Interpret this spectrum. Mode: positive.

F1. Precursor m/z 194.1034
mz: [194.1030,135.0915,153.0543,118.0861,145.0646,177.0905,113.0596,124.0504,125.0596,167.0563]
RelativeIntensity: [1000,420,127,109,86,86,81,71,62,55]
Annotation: The ion is C8H12N5O+. A better scan would help confirm this. Observed at 0.4 min.

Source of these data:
Organism or sample type: Homo sapiens
MS platform: Q Exactive
Study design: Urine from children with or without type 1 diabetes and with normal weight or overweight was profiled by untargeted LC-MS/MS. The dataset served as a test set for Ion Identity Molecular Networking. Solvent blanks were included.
Method: C18 RP-UHPLC, positive mode, Q Exactive
Clinical group: type 1 diabetes, overweight
Material: urine
Project: IIN - Seed Urine Data
Tags: Urine, Diabetes, Human
